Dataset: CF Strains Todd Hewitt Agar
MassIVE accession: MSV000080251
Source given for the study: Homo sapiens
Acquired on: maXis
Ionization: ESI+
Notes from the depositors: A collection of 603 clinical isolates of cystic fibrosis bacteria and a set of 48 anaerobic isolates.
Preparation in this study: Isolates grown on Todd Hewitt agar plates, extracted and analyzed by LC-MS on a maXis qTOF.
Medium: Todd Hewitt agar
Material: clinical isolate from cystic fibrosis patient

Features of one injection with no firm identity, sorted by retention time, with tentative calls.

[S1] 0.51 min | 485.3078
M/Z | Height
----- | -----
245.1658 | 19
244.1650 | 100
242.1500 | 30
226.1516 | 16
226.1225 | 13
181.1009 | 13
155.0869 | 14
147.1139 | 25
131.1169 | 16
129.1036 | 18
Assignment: Not annotated.

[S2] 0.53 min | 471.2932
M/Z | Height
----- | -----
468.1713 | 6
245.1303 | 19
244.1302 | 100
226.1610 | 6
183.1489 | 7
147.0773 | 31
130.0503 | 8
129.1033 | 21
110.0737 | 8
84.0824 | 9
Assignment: Ion C21H39N6O6+, likely [M+H]+ of C21H38N6O6; structure open.
Chance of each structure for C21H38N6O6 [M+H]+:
- CC(C)C(NC(=O)C(N)CCCCN)C(=O)N1CCCC1C(=O)NC(CCC(N)=O)C(=O)O (in silico): 0.18
- something else: 0.82

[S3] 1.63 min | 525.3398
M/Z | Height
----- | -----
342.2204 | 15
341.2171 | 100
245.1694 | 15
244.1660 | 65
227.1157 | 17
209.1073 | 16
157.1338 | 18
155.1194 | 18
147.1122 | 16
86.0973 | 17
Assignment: By mass alone: 157.1338 C8H17N2O+, 86.0973 C5H12N+. Commonly read as 86.0973 (leucine or isoleucine immonium), though other structures fit.

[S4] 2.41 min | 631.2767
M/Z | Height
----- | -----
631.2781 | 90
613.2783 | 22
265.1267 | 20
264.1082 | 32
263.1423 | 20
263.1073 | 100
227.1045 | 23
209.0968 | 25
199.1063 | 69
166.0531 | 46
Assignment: Ion C26H43N6O10S+, likely [M+H]+ of C26H42N6O10S; structure open. Likely class: Polypeptides. A better scan would help confirm this.
Chance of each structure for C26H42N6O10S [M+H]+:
- CS(=O)CCC(NC(=O)C1CCCN1C(=O)C(CCC(=O)O)NC(=O)C(CCCCN)NC(=O)C1CCC(=O)N1)C(=O)O (in silico): 0.19
- something else: 0.81

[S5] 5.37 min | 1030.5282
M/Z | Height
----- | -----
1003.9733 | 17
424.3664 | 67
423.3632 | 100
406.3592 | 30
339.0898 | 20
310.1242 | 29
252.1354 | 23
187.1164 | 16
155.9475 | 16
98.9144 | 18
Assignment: Tentatively 3-(4'O-Malonyl)Rha(1-2)Gal(1-2)GluA-Soyasaponenol B( NMR), CC1OC(OC2C(OC3C(OC4CCC5(C)C(CCC6(C)C5CC=C5C7CC(C)(C)CC(O)C7(C)CCC56C)C4(C)CO)OC(C(=O)O)C(O)C3O)OC(CO)C(O)C2O)C(O)C(O)C1OC(=O)CC(=O)O or a related isomer (C51H80O21, [M+H]+). What was isolated is the M+1 isotope of that ion.

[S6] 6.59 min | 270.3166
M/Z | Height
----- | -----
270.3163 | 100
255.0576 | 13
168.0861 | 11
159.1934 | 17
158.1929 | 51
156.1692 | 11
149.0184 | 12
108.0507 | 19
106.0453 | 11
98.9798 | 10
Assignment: Best ion formula, uncertain: C18H40N+. A better scan would help confirm this. Some main peaks are unassigned, so the spectrum may be mixed.

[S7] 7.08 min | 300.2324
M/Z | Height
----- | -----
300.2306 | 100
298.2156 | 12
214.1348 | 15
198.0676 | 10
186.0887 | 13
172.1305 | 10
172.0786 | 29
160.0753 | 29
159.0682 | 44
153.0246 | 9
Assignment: Ion C20H30NO+, likely [M+H]+ of C20H29NO; structure open.

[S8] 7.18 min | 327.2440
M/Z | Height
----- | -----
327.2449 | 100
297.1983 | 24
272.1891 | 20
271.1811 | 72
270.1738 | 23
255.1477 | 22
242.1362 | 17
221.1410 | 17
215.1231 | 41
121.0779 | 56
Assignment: Neutral losses: C4H8 to 271.1811. Best ion formula, uncertain: C21H31N2O+. A better scan would help confirm this. Some main peaks are unassigned, so the spectrum may be mixed.

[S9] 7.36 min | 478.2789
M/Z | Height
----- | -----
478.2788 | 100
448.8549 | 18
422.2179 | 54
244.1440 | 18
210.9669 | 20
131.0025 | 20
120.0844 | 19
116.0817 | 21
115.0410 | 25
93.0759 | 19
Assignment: Neutral losses: C4H8 to 422.2179.

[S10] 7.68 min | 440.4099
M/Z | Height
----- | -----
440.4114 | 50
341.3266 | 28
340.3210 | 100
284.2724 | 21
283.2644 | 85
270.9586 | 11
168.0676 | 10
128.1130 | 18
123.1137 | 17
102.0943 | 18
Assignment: Best ion formula, uncertain: C27H54NO3+.

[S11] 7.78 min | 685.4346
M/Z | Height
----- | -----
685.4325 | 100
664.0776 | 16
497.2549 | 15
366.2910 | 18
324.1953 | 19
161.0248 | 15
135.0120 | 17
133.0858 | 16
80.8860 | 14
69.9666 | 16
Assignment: Ion formula C42H63NaO4P+; adduct and structure open. Another ion of the same compound would help confirm this.

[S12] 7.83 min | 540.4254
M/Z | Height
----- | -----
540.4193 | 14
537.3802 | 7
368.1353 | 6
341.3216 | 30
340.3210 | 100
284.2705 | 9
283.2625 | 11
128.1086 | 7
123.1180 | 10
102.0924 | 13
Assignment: Main product ions: 340.3210 C21H42NO2+, 283.2625 C18H35O2+, 102.0924 C5H12NO+. Best ion formula, uncertain: C31H58NO6+.

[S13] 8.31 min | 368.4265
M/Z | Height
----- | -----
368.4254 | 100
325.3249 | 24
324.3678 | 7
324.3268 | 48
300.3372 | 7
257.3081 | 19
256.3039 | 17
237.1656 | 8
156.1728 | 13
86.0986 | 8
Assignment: Ion C25H54N+, likely [M]+ of C25H54N; structure open.

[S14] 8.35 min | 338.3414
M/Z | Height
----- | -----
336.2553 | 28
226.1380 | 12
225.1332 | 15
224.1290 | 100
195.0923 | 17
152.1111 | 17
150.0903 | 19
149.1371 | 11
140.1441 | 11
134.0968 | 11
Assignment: By mass alone: 140.1441 C9H18N+, 134.0968 C9H12N+.

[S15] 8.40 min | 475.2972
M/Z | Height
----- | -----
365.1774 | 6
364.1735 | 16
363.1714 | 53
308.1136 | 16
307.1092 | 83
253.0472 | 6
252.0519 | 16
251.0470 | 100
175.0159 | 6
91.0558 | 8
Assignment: [M+H]+ of C28H43O4P; best candidate, uncertain: bis(2,4-ditert-butylphenyl) hydrogen phosphate, CC(C)(C)c1ccc(OP(=O)(O)Oc2ccc(C(C)(C)C)cc2C(C)(C)C)c(C(C)(C)C)c1. Likely class: Organic phosphoric acids and derivatives.
Chance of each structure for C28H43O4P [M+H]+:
- bis(2,4-ditert-butylphenyl) hydrogen phosphate, CC(C)(C)c1ccc(OP(=O)(O)Oc2ccc(C(C)(C)C)cc2C(C)(C)C)c(C(C)(C)C)c1: 0.67
- something else: 0.33

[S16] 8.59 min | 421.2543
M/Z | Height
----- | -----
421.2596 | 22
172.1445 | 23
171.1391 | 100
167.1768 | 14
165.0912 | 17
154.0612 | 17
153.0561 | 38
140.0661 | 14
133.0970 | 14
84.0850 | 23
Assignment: Not annotated.

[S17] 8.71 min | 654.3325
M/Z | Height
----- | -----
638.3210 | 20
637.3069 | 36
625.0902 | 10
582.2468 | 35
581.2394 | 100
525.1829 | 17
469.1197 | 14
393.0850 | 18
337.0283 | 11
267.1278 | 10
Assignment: Neutral losses: NH3 to 637.3069. Best ion formula, uncertain: C33H54NO8P2+. The call may need more than this one scan.
Chance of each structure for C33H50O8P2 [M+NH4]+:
- CC(C)(C)c1ccc(OP2(=O)OCC3(CO2)COP(=O)(Oc2ccc(C(C)(C)C)cc2C(C)(C)C)OC3)c(C(C)(C)C)c1: 0.30
- something else: 0.70

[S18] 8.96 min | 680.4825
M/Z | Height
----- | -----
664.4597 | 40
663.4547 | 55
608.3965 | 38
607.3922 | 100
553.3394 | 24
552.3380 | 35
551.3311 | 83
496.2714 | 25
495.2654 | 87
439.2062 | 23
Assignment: Neutral losses: NH3 to 663.4547. Main product ions: 607.3922 C38H56O4P+, 495.2654 C30H40O4P+. Likely Tris(2,4-di-tert-butylphenyl)phosphate, CC(C)(C)c1ccc(OP(=O)(Oc2ccc(C(C)(C)C)cc2C(C)(C)C)Oc2ccc(C(C)(C)C)cc2C(C)(C)C)c(C(C)(C)C)c1 or a close isomer (C42H63O4P, [M+NH4]+). Likely class: Organic phosphoric acids and derivatives.
Chance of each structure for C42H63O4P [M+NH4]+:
- Tris(2,4-di-tert-butylphenyl)phosphate, CC(C)(C)c1ccc(OP(=O)(Oc2ccc(C(C)(C)C)cc2C(C)(C)C)Oc2ccc(C(C)(C)C)cc2C(C)(C)C)c(C(C)(C)C)c1: 0.36
- something else: 0.64

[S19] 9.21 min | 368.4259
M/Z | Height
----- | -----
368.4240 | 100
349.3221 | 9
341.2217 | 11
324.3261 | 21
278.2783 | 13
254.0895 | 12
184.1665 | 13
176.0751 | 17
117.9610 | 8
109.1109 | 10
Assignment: Best ion formula, uncertain: C25H54N+. A better scan would help confirm this.

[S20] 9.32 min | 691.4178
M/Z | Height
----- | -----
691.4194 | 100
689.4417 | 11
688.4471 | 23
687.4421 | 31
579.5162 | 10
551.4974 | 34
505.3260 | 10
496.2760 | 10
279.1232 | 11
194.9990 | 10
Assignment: Best ion formula, uncertain: C40H60NaO8+. Another ion of the same compound would help confirm this.

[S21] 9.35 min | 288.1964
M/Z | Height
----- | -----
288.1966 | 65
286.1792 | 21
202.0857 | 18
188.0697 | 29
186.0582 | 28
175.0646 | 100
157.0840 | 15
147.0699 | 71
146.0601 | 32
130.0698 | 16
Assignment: Peaks explained: 188.0697 C11H10NO2+, 146.0601 C9H8NO+. Ion formula C18H26NO2+; adduct and structure open. Some main peaks are unassigned, so the spectrum may be mixed.

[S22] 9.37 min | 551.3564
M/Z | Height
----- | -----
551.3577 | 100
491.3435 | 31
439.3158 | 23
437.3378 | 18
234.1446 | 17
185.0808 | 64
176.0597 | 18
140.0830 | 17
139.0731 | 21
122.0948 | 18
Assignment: Best ion formula, uncertain: C29H52NaO8+. A better scan would help confirm this.

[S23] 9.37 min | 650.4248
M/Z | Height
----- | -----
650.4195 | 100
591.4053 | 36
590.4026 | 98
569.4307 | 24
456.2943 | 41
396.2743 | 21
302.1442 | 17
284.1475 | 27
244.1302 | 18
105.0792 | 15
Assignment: Neutral losses: C2H4O2 to 590.4026. Fragment formulas: 590.4026 C34H56NO7+, 456.2943 C24H42NO7+. Best ion formula, uncertain: C36H60NO9+.

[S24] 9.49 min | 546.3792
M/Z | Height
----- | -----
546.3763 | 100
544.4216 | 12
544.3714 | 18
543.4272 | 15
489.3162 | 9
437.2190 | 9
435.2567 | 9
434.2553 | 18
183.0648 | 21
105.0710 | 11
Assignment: No confident match or formula.

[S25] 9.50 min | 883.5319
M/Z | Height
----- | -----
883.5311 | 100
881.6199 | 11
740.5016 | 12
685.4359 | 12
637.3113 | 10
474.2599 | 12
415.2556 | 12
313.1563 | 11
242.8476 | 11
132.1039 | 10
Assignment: Best ion formula, uncertain: C45H81NaO13P+. Another ion of the same compound would help confirm this.

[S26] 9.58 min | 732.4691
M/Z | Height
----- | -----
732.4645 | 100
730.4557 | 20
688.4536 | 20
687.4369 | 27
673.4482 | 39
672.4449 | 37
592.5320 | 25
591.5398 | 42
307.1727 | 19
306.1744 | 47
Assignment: Neutral losses: C2H4O2 to 672.4449.

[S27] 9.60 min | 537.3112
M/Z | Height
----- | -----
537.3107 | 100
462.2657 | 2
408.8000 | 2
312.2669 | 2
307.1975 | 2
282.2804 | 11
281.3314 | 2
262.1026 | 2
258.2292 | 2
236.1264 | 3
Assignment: Best ion formula, uncertain: C31H47NaO4P+. Another ion of the same compound would help confirm this.

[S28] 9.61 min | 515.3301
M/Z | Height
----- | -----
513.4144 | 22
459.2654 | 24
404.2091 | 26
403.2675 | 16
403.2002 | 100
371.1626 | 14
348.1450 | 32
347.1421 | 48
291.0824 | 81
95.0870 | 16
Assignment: Neutral losses: C4H8 to 459.2654.

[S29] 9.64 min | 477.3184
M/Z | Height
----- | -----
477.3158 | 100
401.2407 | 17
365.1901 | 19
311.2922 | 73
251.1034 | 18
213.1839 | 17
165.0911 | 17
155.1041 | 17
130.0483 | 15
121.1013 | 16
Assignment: By mass alone: 121.1013 C9H13+.

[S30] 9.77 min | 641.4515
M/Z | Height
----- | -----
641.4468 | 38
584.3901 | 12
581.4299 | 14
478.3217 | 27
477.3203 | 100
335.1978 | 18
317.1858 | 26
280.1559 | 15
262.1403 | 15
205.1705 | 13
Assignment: Neutral losses: C2H4O2 to 581.4299. Best ion formula, uncertain: C36H62N2NaO6+. Another ion of the same compound would help confirm this.

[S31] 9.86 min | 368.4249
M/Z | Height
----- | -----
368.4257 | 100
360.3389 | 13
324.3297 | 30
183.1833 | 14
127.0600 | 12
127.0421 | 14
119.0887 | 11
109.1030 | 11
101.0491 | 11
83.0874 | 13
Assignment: Best ion formula, uncertain: C25H54N+. A better scan would help confirm this. Some main peaks are unassigned, so the spectrum may be mixed.

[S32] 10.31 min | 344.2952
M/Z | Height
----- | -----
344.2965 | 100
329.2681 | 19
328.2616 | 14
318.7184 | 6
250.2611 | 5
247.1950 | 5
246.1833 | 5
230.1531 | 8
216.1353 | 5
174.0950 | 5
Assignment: Best ion formula, uncertain: C23H38NO+. A better scan would help confirm this.

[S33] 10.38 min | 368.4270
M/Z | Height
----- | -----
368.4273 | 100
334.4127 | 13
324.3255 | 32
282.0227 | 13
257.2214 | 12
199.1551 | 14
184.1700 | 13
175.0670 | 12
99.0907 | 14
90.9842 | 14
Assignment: Best ion formula, uncertain: C25H54N+. A better scan would help confirm this. Some main peaks are unassigned, so the spectrum may be mixed.

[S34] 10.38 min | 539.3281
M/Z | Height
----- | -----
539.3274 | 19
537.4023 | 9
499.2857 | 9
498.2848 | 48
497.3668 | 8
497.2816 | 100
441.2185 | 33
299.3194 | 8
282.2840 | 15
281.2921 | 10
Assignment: Neutral losses: C3H6 to 497.2816. Ion C31H49NaO4P+, likely [M+Na]+ of C31H49O4P; structure open. Likely class: Organic phosphoric acids and derivatives. Another ion of the same compound would help confirm this.
